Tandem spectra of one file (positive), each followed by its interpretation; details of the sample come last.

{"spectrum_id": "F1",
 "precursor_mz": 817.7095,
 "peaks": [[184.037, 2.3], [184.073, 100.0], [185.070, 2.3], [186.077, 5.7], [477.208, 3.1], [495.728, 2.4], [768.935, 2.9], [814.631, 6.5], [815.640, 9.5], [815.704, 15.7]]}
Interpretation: Ion formula probably C47H98N2O6P+. It comes off at 5.8 min.
Assigned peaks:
- m/z 184.073 C5H15NO4P+

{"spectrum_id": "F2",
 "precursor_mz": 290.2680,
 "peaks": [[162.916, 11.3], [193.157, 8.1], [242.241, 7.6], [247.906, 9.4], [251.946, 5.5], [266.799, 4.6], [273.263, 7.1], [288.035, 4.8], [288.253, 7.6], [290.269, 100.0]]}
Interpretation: Ion formula probably C16H36NO3+. This ion alone may not settle the call. It comes off at 3.7 min.

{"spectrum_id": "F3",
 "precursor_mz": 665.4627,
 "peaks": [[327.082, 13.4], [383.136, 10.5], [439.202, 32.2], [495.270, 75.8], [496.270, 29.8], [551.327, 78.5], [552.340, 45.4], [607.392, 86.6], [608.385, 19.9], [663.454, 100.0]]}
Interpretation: Tentatively Tris(2,4-di-tert-butylphenyl)phosphate, CC(C)(C)c1ccc(OP(=O)(Oc2ccc(C(C)(C)C)cc2C(C)(C)C)Oc2ccc(C(C)(C)C)cc2C(C)(C)C)c(C(C)(C)C)c1 (C42H63O4P, [M+H]+). The selected precursor is its M+2 isotope peak. It comes off at 6.4 min.

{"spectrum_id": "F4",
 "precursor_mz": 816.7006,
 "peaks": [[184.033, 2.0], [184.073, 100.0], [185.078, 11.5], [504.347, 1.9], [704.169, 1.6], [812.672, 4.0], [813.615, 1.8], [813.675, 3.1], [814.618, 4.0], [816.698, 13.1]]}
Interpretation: Likely the lipid SM 42:1;O2 (C47H95N2O6P, [M+H]+). The selected precursor is its M+1 isotope peak. It comes off at 5.3 min.

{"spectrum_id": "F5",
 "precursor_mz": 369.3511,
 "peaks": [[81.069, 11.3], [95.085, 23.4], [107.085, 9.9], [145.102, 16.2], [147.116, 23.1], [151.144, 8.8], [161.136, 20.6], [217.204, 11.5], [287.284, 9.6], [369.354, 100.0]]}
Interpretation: Ion formula probably C27H45+. It comes off at 6.7 min.
Assigned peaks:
- m/z 369.354 precursor
- m/z 147.116 C11H15+
- m/z 145.102 C11H13+
- m/z 107.085 C8H11+
- m/z 95.085 C7H11+
- m/z 81.069 C6H9+

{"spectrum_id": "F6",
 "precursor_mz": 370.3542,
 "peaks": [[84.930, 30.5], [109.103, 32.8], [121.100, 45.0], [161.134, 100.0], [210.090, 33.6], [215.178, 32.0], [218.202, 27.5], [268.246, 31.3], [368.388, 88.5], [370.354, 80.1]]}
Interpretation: Fragments with one fitting formula: 109.103 C8H13+. It comes off at 6.9 min.

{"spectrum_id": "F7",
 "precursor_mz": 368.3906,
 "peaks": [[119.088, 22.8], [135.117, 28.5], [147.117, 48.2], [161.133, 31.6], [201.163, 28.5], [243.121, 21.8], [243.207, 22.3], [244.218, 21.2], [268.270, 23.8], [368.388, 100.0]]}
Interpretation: Fragments with one fitting formula: 147.117 C11H15+. Candidate ion formulas, none certain: C24H50NO+ (34% of fragment height). It comes off at 6.9 min.

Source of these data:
Organism or sample type: Homo sapiens
MS platform: maXis
Preparation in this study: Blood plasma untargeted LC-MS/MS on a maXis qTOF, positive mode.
Clinical group: before antibiotics
Treatment: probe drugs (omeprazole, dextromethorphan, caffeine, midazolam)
Method: LC-MS/MS positive mode maXis
Material: blood plasma
Time: 300 min after dosing
Title: INN - Drug Metabolism Blood
Tags: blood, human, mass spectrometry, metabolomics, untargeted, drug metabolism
